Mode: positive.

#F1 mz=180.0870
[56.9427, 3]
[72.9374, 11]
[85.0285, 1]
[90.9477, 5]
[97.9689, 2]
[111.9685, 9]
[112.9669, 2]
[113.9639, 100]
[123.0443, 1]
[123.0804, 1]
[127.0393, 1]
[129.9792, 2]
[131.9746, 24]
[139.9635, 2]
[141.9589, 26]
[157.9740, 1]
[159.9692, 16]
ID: Reads as inorganic or metal-containing ion. Estimated probability 0.80. tR 1.3 min.

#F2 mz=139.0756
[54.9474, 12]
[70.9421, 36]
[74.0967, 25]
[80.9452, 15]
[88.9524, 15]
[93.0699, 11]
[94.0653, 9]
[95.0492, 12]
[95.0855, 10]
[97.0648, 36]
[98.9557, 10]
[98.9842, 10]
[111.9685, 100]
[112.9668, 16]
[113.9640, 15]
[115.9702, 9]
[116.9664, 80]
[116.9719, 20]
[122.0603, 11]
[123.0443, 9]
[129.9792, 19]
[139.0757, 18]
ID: Best ion formula, uncertain: C8H11O2+. Another ion of the same compound would help confirm this. Much of the strong signal is not assigned to this ion. tR 1.0 min.

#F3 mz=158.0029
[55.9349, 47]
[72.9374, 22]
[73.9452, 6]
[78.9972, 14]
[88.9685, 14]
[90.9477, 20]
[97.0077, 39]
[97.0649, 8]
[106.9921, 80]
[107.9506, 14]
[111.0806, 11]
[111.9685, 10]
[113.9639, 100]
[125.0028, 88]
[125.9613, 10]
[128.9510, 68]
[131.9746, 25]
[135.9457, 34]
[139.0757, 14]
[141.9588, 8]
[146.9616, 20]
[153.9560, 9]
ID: Reads as inorganic or metal-containing ion. Estimated probability 0.80. tR 1.0 min.

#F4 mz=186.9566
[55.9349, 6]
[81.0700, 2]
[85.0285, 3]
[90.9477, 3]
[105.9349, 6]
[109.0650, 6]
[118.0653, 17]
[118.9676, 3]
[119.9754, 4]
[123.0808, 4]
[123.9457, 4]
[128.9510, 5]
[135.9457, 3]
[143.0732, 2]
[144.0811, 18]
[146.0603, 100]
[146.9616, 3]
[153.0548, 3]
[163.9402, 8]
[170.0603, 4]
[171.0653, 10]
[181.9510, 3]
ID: Likely iron adduct ion: FeC4H5NO4+. A better scan would help confirm this. Estimated probability 0.95. tR 1.0 min.

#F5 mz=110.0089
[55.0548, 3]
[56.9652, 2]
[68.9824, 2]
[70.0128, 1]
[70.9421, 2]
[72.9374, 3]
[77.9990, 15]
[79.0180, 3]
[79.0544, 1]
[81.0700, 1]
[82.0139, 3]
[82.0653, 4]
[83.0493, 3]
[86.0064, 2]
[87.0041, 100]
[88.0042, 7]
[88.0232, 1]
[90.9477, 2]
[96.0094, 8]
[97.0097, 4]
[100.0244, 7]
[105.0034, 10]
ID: Likely magnesium adduct ion: MgC3H4NO2+. Estimated probability 0.94. tR 1.0 min.

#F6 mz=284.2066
[69.0702, 6] [C5H9+]
[70.0655, 15]
[74.0070, 5]
[89.0597, 100] [C4H9O2+]
[104.0827, 6]
[112.0871, 8]
[120.9565, 5]
[123.1165, 5] [C9H15+]
[133.0862, 72] [C6H13O3+]
[164.9207, 15]
[164.9301, 17]
[177.1123, 10]
[202.1206, 6]
[239.1491, 94] [C10H23O6+ (C2H7N lost)]
[240.1524, 13]
ID: [M+NH4]+ of C12H26O6; best candidate, uncertain: 3,6,9,12,15-Pentaoxaheptadecan-1-ol, CCOCCOCCOCCOCCOCCO. Class: Organooxygen compounds. Estimated probability 0.52. tR 1.0 min.
Chance of each structure for C12H26O6 [M+NH4]+: 3,6,9,12,15-Pentaoxaheptadecan-1-ol, CCOCCOCCOCCOCCOCCO: 0.52; other: 0.48

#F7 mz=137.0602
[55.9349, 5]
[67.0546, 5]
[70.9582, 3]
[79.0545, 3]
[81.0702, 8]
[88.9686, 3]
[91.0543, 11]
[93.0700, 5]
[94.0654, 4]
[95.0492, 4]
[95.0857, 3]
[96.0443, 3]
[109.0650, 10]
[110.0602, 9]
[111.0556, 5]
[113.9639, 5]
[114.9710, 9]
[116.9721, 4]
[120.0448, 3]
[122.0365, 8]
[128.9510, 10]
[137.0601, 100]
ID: Best ion formula, uncertain: C8H9O2+. tR 1.0 min.

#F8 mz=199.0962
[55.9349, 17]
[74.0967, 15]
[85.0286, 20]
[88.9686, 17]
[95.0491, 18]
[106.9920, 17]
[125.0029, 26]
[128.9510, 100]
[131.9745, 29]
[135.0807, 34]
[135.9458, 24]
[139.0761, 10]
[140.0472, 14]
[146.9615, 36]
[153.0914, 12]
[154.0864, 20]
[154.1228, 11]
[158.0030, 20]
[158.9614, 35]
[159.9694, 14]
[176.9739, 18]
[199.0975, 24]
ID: Composition C10H15O4+; not identified further. A better scan would help confirm this. Much of the strong signal is not assigned to this ion. tR 1.1 min.

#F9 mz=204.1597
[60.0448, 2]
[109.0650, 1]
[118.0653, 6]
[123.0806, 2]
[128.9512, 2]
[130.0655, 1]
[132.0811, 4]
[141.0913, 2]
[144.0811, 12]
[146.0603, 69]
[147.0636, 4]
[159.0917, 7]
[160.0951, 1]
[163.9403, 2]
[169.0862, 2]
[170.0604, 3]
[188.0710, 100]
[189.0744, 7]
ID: Composition C10H22NO3+; not identified further. A better scan would help confirm this. Much of the strong signal is not assigned to this ion. tR 1.1 min.

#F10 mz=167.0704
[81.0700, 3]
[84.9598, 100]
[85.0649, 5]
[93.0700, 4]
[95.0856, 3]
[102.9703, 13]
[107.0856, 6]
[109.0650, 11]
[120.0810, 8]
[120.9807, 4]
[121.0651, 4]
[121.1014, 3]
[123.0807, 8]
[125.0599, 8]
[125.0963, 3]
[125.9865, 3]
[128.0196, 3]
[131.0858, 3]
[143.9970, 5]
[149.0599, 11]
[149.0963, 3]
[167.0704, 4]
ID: Ion C9H11O3+, likely [M+H]+ of C9H10O3; structure open. Much of the strong signal is not assigned to this ion. tR 1.1 min.

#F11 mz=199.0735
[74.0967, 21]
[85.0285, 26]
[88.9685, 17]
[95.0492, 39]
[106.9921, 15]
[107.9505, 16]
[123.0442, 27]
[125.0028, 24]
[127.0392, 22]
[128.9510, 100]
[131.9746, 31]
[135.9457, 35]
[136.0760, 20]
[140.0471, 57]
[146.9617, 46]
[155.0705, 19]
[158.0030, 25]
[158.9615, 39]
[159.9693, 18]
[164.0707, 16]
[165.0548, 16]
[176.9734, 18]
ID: Likely calcium adduct ion: CaC5H16N2O2Na+. A better scan would help confirm this. Estimated probability 0.72. tR 0.9 min.

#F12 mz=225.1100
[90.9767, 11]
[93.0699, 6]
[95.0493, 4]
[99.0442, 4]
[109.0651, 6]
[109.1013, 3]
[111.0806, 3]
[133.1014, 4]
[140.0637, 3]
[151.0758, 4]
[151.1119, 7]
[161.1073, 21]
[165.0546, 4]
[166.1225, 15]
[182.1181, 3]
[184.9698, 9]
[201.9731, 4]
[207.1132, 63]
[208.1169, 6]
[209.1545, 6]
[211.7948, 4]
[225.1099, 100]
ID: Best ion formula, uncertain: C10H18NaO4+. A better scan would help confirm this. tR 1.1 min.

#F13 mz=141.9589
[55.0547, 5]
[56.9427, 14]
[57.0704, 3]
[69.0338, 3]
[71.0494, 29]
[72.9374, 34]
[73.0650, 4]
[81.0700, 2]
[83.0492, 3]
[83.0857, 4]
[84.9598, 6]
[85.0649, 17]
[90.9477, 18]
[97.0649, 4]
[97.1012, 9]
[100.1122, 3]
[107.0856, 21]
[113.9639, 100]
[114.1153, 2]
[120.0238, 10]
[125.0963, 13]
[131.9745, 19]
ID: Likely iron adduct ion: FeC3H4NO2+. Estimated probability 0.97. tR 1.1 min.

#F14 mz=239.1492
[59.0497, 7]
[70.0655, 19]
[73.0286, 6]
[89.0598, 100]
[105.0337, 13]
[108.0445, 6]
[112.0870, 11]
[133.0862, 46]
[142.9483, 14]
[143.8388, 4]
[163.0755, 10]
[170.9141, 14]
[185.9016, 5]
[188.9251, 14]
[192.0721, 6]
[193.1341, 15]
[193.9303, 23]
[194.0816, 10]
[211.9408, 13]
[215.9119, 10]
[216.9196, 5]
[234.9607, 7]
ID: By mass alone: 133.0862 C6H13O3+, 112.0870 C5H10N3+, 108.0445 C6H6NO+, 89.0598 C4H9O2+, 70.0655 C4H8N+, 59.0497 C3H7O+. Possible markers: 133.0862 (polyethylene glycol unit), 89.0598 (polyethylene glycol unit), 70.0655 (proline immonium). tR 0.9 min.

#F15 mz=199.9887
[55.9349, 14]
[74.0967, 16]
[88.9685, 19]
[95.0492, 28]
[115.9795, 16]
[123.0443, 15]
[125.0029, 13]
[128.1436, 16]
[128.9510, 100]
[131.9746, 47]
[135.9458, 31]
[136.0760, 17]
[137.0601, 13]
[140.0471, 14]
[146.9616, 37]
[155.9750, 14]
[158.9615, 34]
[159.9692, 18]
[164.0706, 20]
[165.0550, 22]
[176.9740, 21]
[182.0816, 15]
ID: Reads as inorganic or metal-containing ion. Estimated probability 0.80. tR 0.9 min.

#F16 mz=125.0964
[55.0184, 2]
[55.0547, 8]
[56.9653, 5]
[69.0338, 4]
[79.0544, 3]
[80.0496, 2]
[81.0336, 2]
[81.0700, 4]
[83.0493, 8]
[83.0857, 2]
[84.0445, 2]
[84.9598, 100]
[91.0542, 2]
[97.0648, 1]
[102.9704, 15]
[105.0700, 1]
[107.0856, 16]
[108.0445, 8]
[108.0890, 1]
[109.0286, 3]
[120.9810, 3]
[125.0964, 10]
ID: Ion C8H13O+, likely [M+H]+ of C8H12O; structure open. Much of the strong signal is not assigned to this ion. tR 0.9 min.

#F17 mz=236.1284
[70.0654, 5] [C4H8N+]
[84.0445, 15] [C4H6NO+]
[90.9767, 16]
[114.0551, 36] [C5H8NO2+]
[132.0810, 100] [C9H10N+]
[142.0502, 72] [C6H8NO3+ (C7H10 lost)]
[150.0914, 8] [C9H12NO+ (C4H6O2 lost)]
[155.1073, 5] [C9H15O2+ (C4H3NO lost)]
[164.0705, 7] [C9H10NO2+ (C4H8O lost)]
[166.0864, 6] [C9H12NO2+ (C4H6O lost)]
[172.9526, 10]
[178.0865, 41] [C10H12NO2+ (C3H6O lost)]
[179.0897, 5]
[186.8095, 4]
[190.1243, 4]
[190.9251, 4]
[192.0658, 31] [C10H10NO3+ (C3H8 lost)]
[193.8883, 4]
[194.0970, 8]
[213.9231, 15]
[213.9411, 6]
[236.1284, 11] [precursor]
ID: [M+H]+ of C13H17NO3; best candidate, uncertain: 2-(3-oxobutylamino)-3-phenylpropanoic acid, CC(=O)CCNC(Cc1ccccc1)C(=O)O. Class: Carboxylic acids and derivatives. Estimated probability 0.53. tR 1.1 min.
Chance of each structure for C13H17NO3 [M+H]+: 2-(3-oxobutylamino)-3-phenylpropanoic acid, CC(=O)CCNC(Cc1ccccc1)C(=O)O: 0.53; other: 0.47

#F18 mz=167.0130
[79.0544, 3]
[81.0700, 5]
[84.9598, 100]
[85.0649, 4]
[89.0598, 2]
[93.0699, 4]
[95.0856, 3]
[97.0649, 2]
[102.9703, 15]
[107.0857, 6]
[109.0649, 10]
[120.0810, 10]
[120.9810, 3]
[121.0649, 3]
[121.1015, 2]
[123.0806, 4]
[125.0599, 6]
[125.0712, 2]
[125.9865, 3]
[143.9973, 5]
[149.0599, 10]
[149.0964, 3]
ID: Likely calcium adduct ion: CaC5H7N2O2+. Estimated probability 0.54. tR 1.1 min.

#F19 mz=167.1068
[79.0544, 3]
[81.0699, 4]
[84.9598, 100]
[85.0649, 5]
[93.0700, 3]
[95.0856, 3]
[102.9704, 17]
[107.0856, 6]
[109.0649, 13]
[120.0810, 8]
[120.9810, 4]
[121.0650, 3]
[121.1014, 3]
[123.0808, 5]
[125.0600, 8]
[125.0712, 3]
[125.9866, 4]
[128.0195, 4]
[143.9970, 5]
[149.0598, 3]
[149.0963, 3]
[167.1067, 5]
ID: Ion C10H15O2+, likely [M+H]+ of C10H14O2; structure open. Much of the strong signal is not assigned to this ion. tR 1.0 min.

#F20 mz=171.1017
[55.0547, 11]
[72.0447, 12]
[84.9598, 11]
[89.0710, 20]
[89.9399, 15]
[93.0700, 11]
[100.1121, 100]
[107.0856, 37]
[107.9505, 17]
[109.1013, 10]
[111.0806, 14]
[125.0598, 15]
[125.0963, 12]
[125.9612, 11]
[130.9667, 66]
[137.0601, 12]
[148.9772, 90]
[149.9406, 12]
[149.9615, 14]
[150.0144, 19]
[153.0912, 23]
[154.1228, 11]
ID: Composition C9H15O3+; not identified further. A better scan would help confirm this. Much of the strong signal is not assigned to this ion. tR 1.2 min.

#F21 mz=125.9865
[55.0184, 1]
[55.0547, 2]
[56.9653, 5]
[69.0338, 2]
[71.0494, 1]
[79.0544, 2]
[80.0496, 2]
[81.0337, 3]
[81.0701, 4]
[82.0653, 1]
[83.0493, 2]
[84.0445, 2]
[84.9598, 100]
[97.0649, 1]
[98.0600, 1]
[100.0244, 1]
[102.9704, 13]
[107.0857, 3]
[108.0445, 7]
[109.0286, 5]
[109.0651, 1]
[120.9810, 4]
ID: Likely calcium adduct ion: CaC3H4NO2+. Estimated probability 0.65. tR 1.0 min.

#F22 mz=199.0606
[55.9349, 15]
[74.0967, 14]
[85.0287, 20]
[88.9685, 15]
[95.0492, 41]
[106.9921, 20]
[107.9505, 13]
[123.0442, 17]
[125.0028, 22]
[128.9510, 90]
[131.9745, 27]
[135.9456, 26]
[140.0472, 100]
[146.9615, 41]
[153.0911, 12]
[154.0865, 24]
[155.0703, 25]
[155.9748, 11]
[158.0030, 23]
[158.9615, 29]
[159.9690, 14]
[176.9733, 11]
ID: Ion C9H11O5+, likely [M+H]+ of C9H10O5; structure open. Much of the strong signal is not assigned to this ion. tR 1.0 min.
